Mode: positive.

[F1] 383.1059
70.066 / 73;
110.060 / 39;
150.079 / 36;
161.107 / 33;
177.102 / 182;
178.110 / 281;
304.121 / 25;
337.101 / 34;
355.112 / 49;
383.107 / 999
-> Mass differences fit CO to 355.112, CH2O2 to 337.101. Ranked ion formulas (unconfirmed): C20H19N2O4S+ (91% of fragment height); C14H20N2NaO9+ (84% of fragment height). If right, neutral C20H18N2O4S, [M+H]+. Under C20H19N2O4S+: fragments: 355.112 C19H19N2O3S+, 337.101 C19H17N2O2S+, 177.102 C10H13N2O+, 161.107 C10H13N2+, 110.060 C6H8NO+, 70.066 C4H8N+. RT 3.1 min.

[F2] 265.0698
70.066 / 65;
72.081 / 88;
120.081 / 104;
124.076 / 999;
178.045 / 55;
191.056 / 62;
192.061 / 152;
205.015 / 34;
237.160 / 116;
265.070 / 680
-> The ion is C12H10N4NaO2+. This ion alone may not settle the call. RT 3.2 min.

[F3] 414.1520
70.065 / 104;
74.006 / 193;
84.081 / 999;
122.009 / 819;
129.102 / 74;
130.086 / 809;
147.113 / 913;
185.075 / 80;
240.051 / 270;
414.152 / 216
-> Ranked ion formulas (unconfirmed): C18H28N3O4S2+ (100% of fragment height). If right, neutral C18H27N3O4S2, [M+H]+. Under C18H28N3O4S2+: peaks explained: 240.051 C11H14NOS2+, 185.075 C8H13N2OS+, 147.113 C6H15N2O2+, 130.086 C6H12NO2+, 129.102 C6H13N2O+, 122.009 C3H8NS2+, 84.081 C5H10N+, 74.006 C2H4NS+, 70.065 C4H8N+. RT 3.3 min.

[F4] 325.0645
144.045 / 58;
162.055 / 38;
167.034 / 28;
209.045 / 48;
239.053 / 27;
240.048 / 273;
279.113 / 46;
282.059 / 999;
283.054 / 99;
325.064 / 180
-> Best ion formula, uncertain: C17H13N2O3S+. RT 3.4 min.
Assigned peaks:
  144.045 = C9H6NO+
  240.048 = C14H10NOS+ loss of C3H3NO2
  282.059 = C16H12NO2S+ loss of HNCO
  283.054 = C15H11N2O2S+ loss of C2H2O
  325.064 = C17H13N2O3S+ (precursor)

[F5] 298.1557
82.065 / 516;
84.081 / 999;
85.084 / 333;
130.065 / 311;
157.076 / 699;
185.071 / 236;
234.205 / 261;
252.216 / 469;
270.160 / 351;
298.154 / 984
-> Best ion formula, uncertain: C17H20N3O2+. This ion alone may not settle the call. RT 3.4 min.
Assigned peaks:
  82.065 = C5H8N+
  84.081 = C5H10N+
  130.065 = C9H8N+
  157.076 = C10H9N2+
  185.071 = C11H9N2O+
  270.160 = C16H20N3O+ loss of CO
  298.154 = C17H20N3O2+ (precursor)

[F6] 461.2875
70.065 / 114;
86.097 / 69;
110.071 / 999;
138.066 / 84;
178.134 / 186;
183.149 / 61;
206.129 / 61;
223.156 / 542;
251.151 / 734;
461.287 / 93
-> Fragments with one fitting formula: 138.066 C6H8N3O+, 110.071 C5H8N3+, 86.097 C5H12N+, 70.065 C4H8N+. Possible markers: 110.071 (histidine immonium). Ranked ion formulas (unconfirmed): C23H37N6O4+ (98% of fragment height). RT 3.4 min.

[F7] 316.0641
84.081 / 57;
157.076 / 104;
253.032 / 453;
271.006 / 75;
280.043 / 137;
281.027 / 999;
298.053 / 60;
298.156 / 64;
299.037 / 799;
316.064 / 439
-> Mass differences fit NH3 to 299.037, H2O + NH3 to 281.027, 2 H2O to 280.043. Ranked ion formulas (unconfirmed): C16H14NO4S+ (73% of fragment height). Under C16H14NO4S+: fragments: 299.037 C16H11O4S+, 298.053 C16H12NO3S+, 281.027 C16H9O3S+, 280.043 C16H10NO2S+, 253.032 C15H9O2S+. RT 3.5 min.

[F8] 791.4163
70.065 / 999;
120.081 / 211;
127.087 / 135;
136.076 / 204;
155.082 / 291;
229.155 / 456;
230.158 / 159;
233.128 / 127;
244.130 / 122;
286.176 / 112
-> Fragments with one fitting formula: 155.082 C7H11N2O2+, 136.076 C8H10NO+, 127.087 C6H11N2O+, 120.081 C8H10N+, 70.065 C4H8N+. Possible markers: 136.076 (tyrosine immonium), 120.081 (phenylalanine immonium), 70.065 (proline immonium). RT 3.6 min.

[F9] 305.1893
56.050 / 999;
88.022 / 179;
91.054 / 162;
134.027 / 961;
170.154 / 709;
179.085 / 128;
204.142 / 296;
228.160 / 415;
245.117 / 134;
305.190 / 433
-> Ranked ion formulas (unconfirmed): C14H29N2O3S+ (84% of fragment height). If right, neutral C14H28N2O3S, [M+H]+. Under C14H29N2O3S+: fragments: 228.160 C12H22NO3+, 204.142 C10H22NOS+, 179.085 C6H15N2O2S+, 170.154 C10H20NO+, 134.027 C4H8NO2S+, 91.054 C7H7+, 88.022 C3H6NS+, 56.050 C3H6N+. RT 3.6 min.

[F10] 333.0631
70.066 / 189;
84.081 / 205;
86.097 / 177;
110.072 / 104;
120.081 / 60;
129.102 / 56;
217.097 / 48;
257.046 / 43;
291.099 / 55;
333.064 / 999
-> [M+Na]+ of C12H14N4O4S, probably Sulfadimethoxine, COc1cc(NS(=O)(=O)c2ccc(N)cc2)nc(OC)n1. Class: Benzene and substituted derivatives. This ion alone may not settle the call. RT 3.7 min.
Assigned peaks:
  70.066 = C4H8N+
  84.081 = C5H10N+
  110.072 = C5H8N3+
  120.081 = C8H10N+
  257.046 = C10H10N4NaOS+ loss of C2H4O3
  333.064 = C12H14N4NaO4S+ (precursor)

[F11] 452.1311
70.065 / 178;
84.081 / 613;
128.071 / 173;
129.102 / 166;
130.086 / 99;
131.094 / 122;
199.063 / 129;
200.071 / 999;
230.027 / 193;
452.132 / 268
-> Ranked ion formulas (unconfirmed): C20H26N3O5S2+ (100% of fragment height). If right, neutral C20H25N3O5S2, [M+H]+. Under C20H26N3O5S2+: assigned ions: 199.063 C6H15O5S+, 130.086 C6H12NO2+, 129.102 C6H13N2O+, 128.071 C6H10NO2+, 84.081 C5H10N+, 70.065 C4H8N+. RT 3.7 min.

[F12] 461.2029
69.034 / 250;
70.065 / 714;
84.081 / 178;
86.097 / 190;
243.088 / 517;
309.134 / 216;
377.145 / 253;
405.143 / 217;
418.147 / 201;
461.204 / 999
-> Best ion formula, uncertain: C22H29N4O7+. RT 3.8 min.
Assigned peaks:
  69.034 = C4H5O+
  70.065 = C4H8N+
  84.081 = C5H10N+
  86.097 = C5H12N+
  243.088 = C12H11N4O2+
  377.145 = C17H21N4O6+ loss of C5H8O
  418.147 = C19H22N4O7+•
  461.204 = C22H29N4O7+ (precursor)

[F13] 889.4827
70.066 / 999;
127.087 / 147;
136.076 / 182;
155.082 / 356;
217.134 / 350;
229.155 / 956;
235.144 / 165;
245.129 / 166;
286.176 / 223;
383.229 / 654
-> Tentatively CCC(C)C(NC(=O)C1CCCN1C(=O)CNC(=O)C1CCCN1C(=O)C(Cc1ccccc1)NC(=O)C1CCCN1C(=O)C(Cc1ccc(O)cc1)NC(=O)C(N)C(C)C)C(=O)O or a related isomer (C46H64N8O10, [M+H]+). Class: Carboxylic acids and derivatives. RT 3.8 min.
Assigned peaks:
  70.066 = C4H8N+
  127.087 = C6H11N2O+
  136.076 = C8H10NO+
  155.082 = C7H11N2O2+
  217.134 = C13H17N2O+
  229.155 = C11H21N2O3+
  235.144 = C13H19N2O2+
  245.129 = C14H17N2O2+
  286.176 = C13H24N3O4+
Possible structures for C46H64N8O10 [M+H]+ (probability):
  CCC(C)C(NC(=O)C1CCCN1C(=O)CNC(=O)C1CCCN1C(=O)C(Cc1ccccc1)NC(=O)C1CCCN1C(=O)C(Cc1ccc(O)cc1)NC(=O)C(N)C(C)C)C(=O)O, p=0.23
  CCC(C)C(NC(=O)C1CCCN1C(=O)CNC(=O)C1CCCN1C(=O)C(Cc1ccccc1)NC(=O)C1CCCN1C(=O)C(NC(=O)C(N)Cc1ccc(O)cc1)C(C)C)C(=O)O (in silico), p=0.03
  not listed, p=0.74

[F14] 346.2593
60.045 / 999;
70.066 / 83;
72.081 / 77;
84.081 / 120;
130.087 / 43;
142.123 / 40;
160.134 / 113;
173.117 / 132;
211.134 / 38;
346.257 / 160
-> Ranked ion formulas (unconfirmed): C18H36NO5+ (79% of fragment height). Under C18H36NO5+: fragment formulas: 173.117 C9H17O3+, 160.134 C8H18NO2+, 142.123 C8H16NO+, 130.087 C6H12NO2+, 84.081 C5H10N+, 72.081 C4H10N+, 70.066 C4H8N+, 60.045 C2H6NO+. RT 3.8 min.

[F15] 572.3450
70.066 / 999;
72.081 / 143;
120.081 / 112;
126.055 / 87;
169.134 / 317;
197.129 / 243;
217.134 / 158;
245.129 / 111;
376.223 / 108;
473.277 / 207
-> Tentatively CC(C)CC(NC(=O)C(Cc1ccccc1)NC(=O)C1CCCN1C(=O)C1CCCN1C(=O)C(N)C(C)C)C(=O)O or a related isomer (C30H45N5O6, [M+H]+). Class: Polypeptides. RT 3.9 min.
Assigned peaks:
  70.066 = C4H8N+
  72.081 = C4H10N+
  120.081 = C8H10N+
  126.055 = C6H8NO2+
  169.134 = C9H17N2O+
  197.129 = C10H17N2O2+
  217.134 = C13H17N2O+
  245.129 = C14H17N2O2+
  376.223 = C20H30N3O4+
  473.277 = C25H37N4O5+ loss of C5H9NO
Possible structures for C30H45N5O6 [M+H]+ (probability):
  CC(C)CC(NC(=O)C(Cc1ccccc1)NC(=O)C1CCCN1C(=O)C1CCCN1C(=O)C(N)C(C)C)C(=O)O, p=0.61
  not listed, p=0.39

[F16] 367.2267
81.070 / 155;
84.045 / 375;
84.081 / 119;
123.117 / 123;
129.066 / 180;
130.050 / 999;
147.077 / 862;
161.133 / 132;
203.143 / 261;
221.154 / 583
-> Fragments with one fitting formula: 161.133 C12H17+, 147.077 C5H11N2O3+, 130.050 C5H8NO3+, 129.066 C5H9N2O2+, 123.117 C9H15+, 84.081 C5H10N+, 84.045 C4H6NO+, 81.070 C6H9+. Possible markers: 84.045 (glutamate or glutamine fragment). RT 3.9 min.

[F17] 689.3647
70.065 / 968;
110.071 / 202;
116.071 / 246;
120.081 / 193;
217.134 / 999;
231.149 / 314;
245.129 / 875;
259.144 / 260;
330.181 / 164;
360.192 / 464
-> Fragments with one fitting formula: 120.081 C8H10N+, 116.071 C5H10NO2+, 110.071 C5H8N3+, 70.065 C4H8N+. Possible markers: 120.081 (phenylalanine immonium), 110.071 (histidine immonium), 70.065 (proline immonium). RT 4.1 min.

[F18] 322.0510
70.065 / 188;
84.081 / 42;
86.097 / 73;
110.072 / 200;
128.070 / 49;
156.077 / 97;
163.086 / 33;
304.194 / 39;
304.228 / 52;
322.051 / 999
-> The ion is C16H13NNaO3S+. This ion alone may not settle the call. RT 4.1 min.

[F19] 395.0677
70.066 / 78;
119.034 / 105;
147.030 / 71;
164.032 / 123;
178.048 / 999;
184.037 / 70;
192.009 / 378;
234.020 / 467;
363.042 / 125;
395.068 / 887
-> Mass differences fit CH4O to 363.042. Fragments with one fitting formula: 119.034 C4H7O4+, 70.066 C4H8N+. Ranked ion formulas (unconfirmed): C18H16N2NaO5S+ (100% of fragment height). RT 4.1 min.

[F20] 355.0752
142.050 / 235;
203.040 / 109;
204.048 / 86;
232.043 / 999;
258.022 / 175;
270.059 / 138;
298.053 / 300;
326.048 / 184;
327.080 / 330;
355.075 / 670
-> Likely formula C18H14N2O4S ([M+H]+, ion C18H15N2O4S+). RT 4.1 min.
Assigned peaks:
  142.050 = C6H8NO3+
  203.040 = C11H9NOS+•
  204.048 = C11H10NOS+
  232.043 = C12H10NO2S+
  258.022 = C13H8NO3S+ loss of C5H7NO
  270.059 = C15H12NO2S+ loss of C3H3NO2
  298.053 = C16H12NO3S+ loss of C2H3NO
  326.048 = C17H12NO4S+ loss of CH3N
  327.080 = C17H15N2O3S+ loss of CO
  355.075 = C18H15N2O4S+ (precursor)

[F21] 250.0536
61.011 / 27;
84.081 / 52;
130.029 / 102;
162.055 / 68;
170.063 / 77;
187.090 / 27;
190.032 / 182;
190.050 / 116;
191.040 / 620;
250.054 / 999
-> Best ion formula, uncertain: C12H12NO3S+. RT 4.2 min.
Assigned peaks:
  61.011 = C2H5S+
  162.055 = C9H8NO2+ loss of C3H4OS
  190.032 = C10H8NOS+ loss of C2H4O2
  190.050 = C10H8NO3+ loss of C2H4S
  191.040 = C10H9NOS+•
  250.054 = C12H12NO3S+ (precursor)
Possible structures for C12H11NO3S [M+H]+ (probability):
  COC(=O)C12SCCN1C(=O)c1ccccc12 (in silico), p=0.16
  not listed, p=0.84

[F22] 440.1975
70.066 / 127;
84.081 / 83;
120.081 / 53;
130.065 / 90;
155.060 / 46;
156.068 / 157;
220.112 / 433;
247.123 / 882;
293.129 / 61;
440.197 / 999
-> Best ion formula, uncertain: C27H26N3O3+. RT 4.2 min.
Assigned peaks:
  70.066 = C4H8N+
  84.081 = C5H10N+
  120.081 = C8H10N+
  130.065 = C9H8N+
  155.060 = C10H7N2+
  156.068 = C10H8N2+•
  220.112 = C16H14N+
  247.123 = C17H15N2+
  293.129 = C18H17N2O2+
  440.197 = C27H26N3O3+ (precursor)
Possible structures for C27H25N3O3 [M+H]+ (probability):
  O=C(O)C(Cc1ccccc1)NC(=O)C1Cc2c([nH]c3ccccc23)C(c2ccccc2)N1 (in silico), p=0.16
  not listed, p=0.84

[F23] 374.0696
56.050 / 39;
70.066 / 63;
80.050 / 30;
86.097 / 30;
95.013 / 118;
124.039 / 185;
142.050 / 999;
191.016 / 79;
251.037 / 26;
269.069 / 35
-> Ranked ion formulas (unconfirmed): C18H16NO6S+ (79% of fragment height). If right, neutral C18H15NO6S, [M+H]+. Under C18H16NO6S+: assigned ions: 191.016 C10H7O2S+, 142.050 C6H8NO3+, 124.039 C6H6NO2+, 95.013 C5H3O2+, 70.066 C4H8N+. RT 4.2 min.

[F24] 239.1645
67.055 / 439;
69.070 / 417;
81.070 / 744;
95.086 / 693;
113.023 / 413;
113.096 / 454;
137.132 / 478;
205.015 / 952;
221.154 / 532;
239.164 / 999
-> Mass differences fit H2O to 221.154. Fragments with one fitting formula: 137.132 C10H17+, 113.096 C7H13O+, 113.023 C5H5O3+, 95.086 C7H11+, 81.070 C6H9+, 69.070 C5H9+, 67.055 C5H7+. RT 4.3 min.

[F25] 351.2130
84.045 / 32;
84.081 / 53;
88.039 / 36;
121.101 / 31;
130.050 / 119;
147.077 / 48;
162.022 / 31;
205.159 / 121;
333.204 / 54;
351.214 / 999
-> Fragments with one fitting formula: 147.077 C5H11N2O3+, 130.050 C5H8NO3+, 121.101 C9H13+, 88.039 C3H6NO2+, 84.081 C5H10N+, 84.045 C4H6NO+. Possible markers: 84.081 (lysine or pipecolate immonium), 84.045 (glutamate or glutamine fragment). RT 4.3 min.

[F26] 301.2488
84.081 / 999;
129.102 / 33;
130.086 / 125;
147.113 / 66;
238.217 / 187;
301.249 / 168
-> [M+H]+ of C16H32N2O3; best candidate, uncertain: Lys-C10:0, CCCCCCCCCC(=O)NC(CCCCN)C(=O)O. Class: Carboxylic acids and derivatives. RT 4.3 min.
Assigned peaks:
  84.081 = C5H10N+
  130.086 = C6H12NO2+
  147.113 = C6H15N2O2+
  238.217 = C15H28NO+ loss of CH5NO2
  301.249 = C16H33N2O3+ (precursor)
Possible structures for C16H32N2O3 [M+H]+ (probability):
  Lys-C10:0, CCCCCCCCCC(=O)NC(CCCCN)C(=O)O, p=0.51
  C10:0 N-Acyl Lysine, CCCCCCCCCC(=O)NCCCCC(N)C(=O)O, p=0.04
  not listed, p=0.45

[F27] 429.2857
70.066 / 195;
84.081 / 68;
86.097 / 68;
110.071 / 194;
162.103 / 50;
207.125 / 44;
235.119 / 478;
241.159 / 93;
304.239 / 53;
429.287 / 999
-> Best ion formula, uncertain: C24H37N4O3+. RT 4.3 min.
Assigned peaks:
  70.066 = C4H8N+
  84.081 = C5H10N+
  86.097 = C5H12N+
  110.071 = C5H8N3+
  162.103 = C9H12N3+
  207.125 = C10H15N4O+
  235.119 = C11H15N4O2+
  241.159 = C17H21O+
  304.239 = C18H30N3O+
  429.287 = C24H37N4O3+ (precursor)

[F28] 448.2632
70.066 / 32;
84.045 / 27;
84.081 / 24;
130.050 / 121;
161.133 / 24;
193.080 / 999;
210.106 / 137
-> Ranked ion formulas (unconfirmed): C24H38N3O3S+ (100% of fragment height). If right, neutral C24H37N3O3S, [M+H]+. Under C24H38N3O3S+: assigned ions: 210.106 C10H16N3S+, 193.080 C10H13N2S+, 130.050 C5H8NO3+. RT 4.4 min.

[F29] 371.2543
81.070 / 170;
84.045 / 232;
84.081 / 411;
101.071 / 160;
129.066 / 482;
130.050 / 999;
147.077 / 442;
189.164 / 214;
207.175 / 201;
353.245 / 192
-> Likely formula C19H34N2O5 ([M+H]+, ion C19H35N2O5+). Class: Carboxylic acids and derivatives. RT 4.4 min.
Assigned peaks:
  81.070 = C6H9+
  84.045 = C4H6NO+
  84.081 = C5H10N+
  101.071 = C4H9N2O+
  129.066 = C5H9N2O2+
  130.050 = C5H8NO3+
  147.077 = C5H11N2O3+
  189.164 = C14H21+
  207.175 = C14H23O+
  353.245 = C19H33N2O4+ loss of H2O
Possible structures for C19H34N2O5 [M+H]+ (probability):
  CCCCCC(=O)CCCCCCCC(=O)NC(CCC(N)=O)C(=O)O (in silico), p=0.11
  CCCCC(=O)CCCCCCCCC(=O)NC(CCC(N)=O)C(=O)O (in silico), p=0.03
  not listed, p=0.86

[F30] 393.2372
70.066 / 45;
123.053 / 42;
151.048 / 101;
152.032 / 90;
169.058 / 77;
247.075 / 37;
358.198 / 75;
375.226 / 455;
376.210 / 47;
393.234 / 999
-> Mass differences fit NH3 to 376.210, H2O to 375.226. Fragments with one fitting formula: 70.066 C4H8N+. RT 4.5 min.

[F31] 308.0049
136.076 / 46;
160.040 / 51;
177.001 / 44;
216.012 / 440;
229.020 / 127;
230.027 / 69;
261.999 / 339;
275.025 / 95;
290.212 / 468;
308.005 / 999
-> Likely formula C13H9NO4S2 ([M+H]+, ion C13H10NO4S2+). RT 4.5 min.
Assigned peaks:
  160.040 = C9H6NO2+
  177.001 = C9H5O2S+
  216.012 = C11H6NO2S+ loss of C2H4O2S
  229.020 = C12H7NO2S+•
  230.027 = C12H8NO2S+ loss of CH2O2S
  261.999 = C12H8NO2S2+ loss of CH2O2
  275.025 = C13H9NO4S+•
  308.005 = C13H10NO4S2+ (precursor)

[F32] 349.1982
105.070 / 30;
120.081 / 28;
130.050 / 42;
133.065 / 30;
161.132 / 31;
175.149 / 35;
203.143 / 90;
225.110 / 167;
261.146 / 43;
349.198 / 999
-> Fragments with one fitting formula: 161.132 C12H17+, 130.050 C5H8NO3+, 120.081 C8H10N+, 105.070 C8H9+. Possible markers: 120.081 (phenylalanine immonium). RT 4.6 min.

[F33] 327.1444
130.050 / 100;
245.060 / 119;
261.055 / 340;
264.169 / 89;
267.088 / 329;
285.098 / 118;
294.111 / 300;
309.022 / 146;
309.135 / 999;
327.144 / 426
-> Mass differences fit H2O to 309.135, C3H6 to 285.098. Fragments with one fitting formula: 130.050 C5H8NO3+. RT 4.6 min.

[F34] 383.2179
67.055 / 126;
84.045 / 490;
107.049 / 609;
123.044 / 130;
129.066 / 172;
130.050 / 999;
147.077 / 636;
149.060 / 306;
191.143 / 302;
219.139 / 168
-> Ranked ion formulas (unconfirmed): C19H31N2O6+ (100% of fragment height). Under C19H31N2O6+: fragment formulas: 219.139 C14H19O2+, 191.143 C13H19O+, 149.060 C9H9O2+, 147.077 C5H11N2O3+, 130.050 C5H8NO3+, 129.066 C5H9N2O2+, 123.044 C7H7O2+, 107.049 C7H7O+, 84.045 C4H6NO+, 67.055 C5H7+. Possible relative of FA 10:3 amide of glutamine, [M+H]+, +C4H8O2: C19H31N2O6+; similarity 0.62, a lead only. RT 4.7 min.

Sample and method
Study organism: Bacteria
Instrument: Q Exactive
Treatment: iron added
Strain: JB182
Title: Cheese culture extracts 20190516
Accession: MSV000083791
